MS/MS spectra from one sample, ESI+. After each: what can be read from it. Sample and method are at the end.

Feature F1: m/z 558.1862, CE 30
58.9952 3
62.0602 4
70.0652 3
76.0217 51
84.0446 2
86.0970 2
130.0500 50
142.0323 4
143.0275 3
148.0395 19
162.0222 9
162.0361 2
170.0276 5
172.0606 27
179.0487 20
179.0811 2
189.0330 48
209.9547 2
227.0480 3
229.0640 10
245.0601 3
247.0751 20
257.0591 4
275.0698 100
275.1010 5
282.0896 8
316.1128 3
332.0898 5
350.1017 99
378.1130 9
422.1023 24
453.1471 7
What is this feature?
Low-mass fragments fit 172.0606 C7H10NO4+, 130.0500 C5H8NO3+. tR 5.7 min.

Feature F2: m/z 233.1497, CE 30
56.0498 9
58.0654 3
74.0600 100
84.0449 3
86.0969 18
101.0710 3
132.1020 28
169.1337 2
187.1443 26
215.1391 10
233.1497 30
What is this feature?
Ion C10H21N2O4+, likely [M+H]+ of C10H20N2O4; structure open. tR 5.7 min.
Peaks: m/z 56.0498 C3H6N+ loss of C7H15NO4; m/z 74.0600 C3H8NO+ loss of C7H13NO3; m/z 86.0969 C5H12N+ loss of C5H9NO4; m/z 132.1020 C6H14NO2+ loss of C4H7NO2; m/z 187.1443 C9H19N2O2+ loss of CH2O2; m/z 215.1391 C10H19N2O3+ loss of H2O; m/z 233.1497 precursor
Ranked candidates for C10H20N2O4 [M+H]+: Threonylleucine, CC(C)CC(NC(=O)C(N)C(C)O)C(=O)O: 0.30; Thr-Ile, CCC(C)C(NC(=O)C(N)C(C)O)C(=O)O: 0.10; none of these: 0.60

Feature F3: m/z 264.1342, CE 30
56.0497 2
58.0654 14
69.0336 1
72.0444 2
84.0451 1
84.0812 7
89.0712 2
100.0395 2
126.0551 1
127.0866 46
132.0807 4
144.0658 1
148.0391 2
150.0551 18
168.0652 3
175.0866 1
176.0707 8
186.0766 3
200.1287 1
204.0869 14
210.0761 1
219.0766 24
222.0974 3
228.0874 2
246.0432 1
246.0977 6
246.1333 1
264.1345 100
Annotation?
Tentatively Glycyl-phenylalanine, NCC(=O)NC(Cc1ccccc1)C(=O)O or a related isomer (C11H14N2O3, [M+CH3CN+H]+). Another ion of the same compound would help confirm this. tR 5.7 min.
Peaks: m/z 56.0497 C3H6N+; m/z 58.0654 C3H8N+; m/z 72.0444 C3H6NO+ loss of C10H12N2O2; m/z 84.0812 C5H10N+ loss of C8H8N2O3; m/z 100.0395 C4H6NO2+ loss of C9H12N2O; m/z 127.0866 C6H11N2O+ loss of C7H7NO2; m/z 132.0807 C9H10N+ loss of C4H8N2O3; m/z 148.0391 C8H6NO2+ loss of C5H12N2O; m/z 150.0551 C8H8NO2+ loss of C5H10N2O; m/z 168.0652 C8H10NO3+ loss of C5H8N2; m/z 176.0707 C10H10NO2+ loss of C3H8N2O; m/z 219.0766 C11H11N2O3+ loss of C2H7N; m/z 264.1345 precursor

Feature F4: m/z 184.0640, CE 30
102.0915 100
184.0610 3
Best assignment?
Tentative composition C5H14NO4S+. Likely class: Organic sulfonic acids and derivatives. tR 5.7 min.
Peaks: m/z 102.0915 C5H12NO+ loss of H2O3S
Ranked candidates for C5H14NO4S [M]+: (2-hydroxy-2-sulfoethyl)-trimethylazanium, C[N+](C)(C)CC(O)S(=O)(=O)O: 0.21; none of these: 0.79

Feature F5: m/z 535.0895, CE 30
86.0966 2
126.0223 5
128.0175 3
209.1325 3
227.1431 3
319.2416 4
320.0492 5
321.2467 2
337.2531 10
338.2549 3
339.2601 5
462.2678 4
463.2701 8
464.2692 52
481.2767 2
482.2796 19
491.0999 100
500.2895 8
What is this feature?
Ion C20H24KN4O9S+, likely [M+K]+ of C20H24N4O9S; structure open. Likely class: Carboxylic acids and derivatives. Another ion of the same compound would help confirm this. tR 5.7 min.
Peaks: m/z 126.0223 C2H8NO3S+; m/z 491.0999 C19H24KN4O7S+ loss of CO2

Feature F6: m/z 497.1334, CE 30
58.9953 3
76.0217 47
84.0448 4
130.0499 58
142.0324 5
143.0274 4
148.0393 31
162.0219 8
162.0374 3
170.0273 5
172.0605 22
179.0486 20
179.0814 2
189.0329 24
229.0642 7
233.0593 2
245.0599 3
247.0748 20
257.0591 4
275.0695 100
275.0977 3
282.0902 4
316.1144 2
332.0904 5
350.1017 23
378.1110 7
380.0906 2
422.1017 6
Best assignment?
Ion C20H25N4O9S+, likely [M+H]+ of C20H24N4O9S; structure open. Likely class: Carboxylic acids and derivatives. tR 5.7 min.
Peaks: m/z 76.0217 C2H6NS+; m/z 84.0448 C4H6NO+; m/z 130.0499 C5H8NO3+; m/z 142.0324 C6H8NOS+; m/z 148.0393 C8H6NO2+; m/z 162.0219 C5H8NO3S+; m/z 170.0273 C7H8NO2S+; m/z 172.0605 C7H10NO4+; m/z 275.0695 C10H15N2O5S+; m/z 350.1017 C12H20N3O7S+ loss of C8H5NO2; m/z 422.1017 C18H20N3O7S+ loss of C2H5NO2

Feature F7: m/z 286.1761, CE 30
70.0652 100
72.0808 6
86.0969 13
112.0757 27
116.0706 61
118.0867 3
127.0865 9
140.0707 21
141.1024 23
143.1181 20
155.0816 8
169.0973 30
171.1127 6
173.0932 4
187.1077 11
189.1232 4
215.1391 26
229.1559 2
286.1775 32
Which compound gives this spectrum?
Ion C13H24N3O4+, likely [M+H]+ of C13H23N3O4; structure open. A better scan would help confirm this. tR 5.6 min.
Peaks: m/z 70.0652 C4H8N+; m/z 72.0808 C4H10N+; m/z 86.0969 C5H12N+; m/z 112.0757 C6H10NO+ loss of C7H14N2O3; m/z 116.0706 C5H10NO2+ loss of C8H14N2O2; m/z 127.0865 C6H11N2O+ loss of C7H13NO3; m/z 140.0707 C7H10NO2+ loss of C6H14N2O2; m/z 141.1024 C7H13N2O+ loss of C6H11NO3; m/z 143.1181 C7H15N2O+ loss of C6H9NO3; m/z 155.0816 C7H11N2O2+ loss of C6H13NO2; m/z 169.0973 C8H13N2O2+ loss of C5H11NO2; m/z 171.1127 C8H15N2O2+ loss of C5H9NO2; m/z 173.0932 C7H13N2O3+ loss of C6H11NO; m/z 187.1077 C8H15N2O3+ loss of C5H9NO; m/z 215.1391 C10H19N2O3+ loss of C3H5NO; m/z 286.1775 precursor

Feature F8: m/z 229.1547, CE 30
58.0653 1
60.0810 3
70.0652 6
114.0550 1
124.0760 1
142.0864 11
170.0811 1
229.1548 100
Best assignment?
Likely Tmap, CC(C(=O)N1CCCC1C(=O)[O-])[N+](C)(C)C (C11H21N2O3, [M]+). Likely class: Carboxylic acids and derivatives. tR 5.7 min.
Peaks: m/z 58.0653 C3H8N+ loss of C8H13NO3; m/z 60.0810 C3H10N+ protonated trimethylamine; m/z 70.0652 C4H8N+ pyrrolinium (proline/pyrrolidine immonium); m/z 114.0550 C5H8NO2+ loss of C6H13NO; m/z 124.0760 C7H10NO+ loss of C4H11NO2; m/z 142.0864 C7H12NO2+ loss of C4H9NO; m/z 170.0811 C8H12NO3+ loss of C3H9N; m/z 229.1548 precursor
Ranked candidates for C11H20N2O3 [M]+: Tmap, CC(C(=O)N1CCCC1C(=O)[O-])[N+](C)(C)C: 0.71; none of these: 0.29

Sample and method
MS platform: Thermo Q Exactive HF hybrid Orbitrap
Preparation in this study: Intestinal content lysed in acetonitrile/methanol/ammonium bicarbonate, protein precipitated with methanol, MTBE liquid-liquid extraction, hydrophilic phase analysed by HILIC ( XBridge BEH Amide) on Q Exactive HF, positive mode.
This injection: run type: pooled QC; material: Feces; chromatography: HILIC; XBridge BEH Amide (100 x 2.1mm,2.5um)
Project: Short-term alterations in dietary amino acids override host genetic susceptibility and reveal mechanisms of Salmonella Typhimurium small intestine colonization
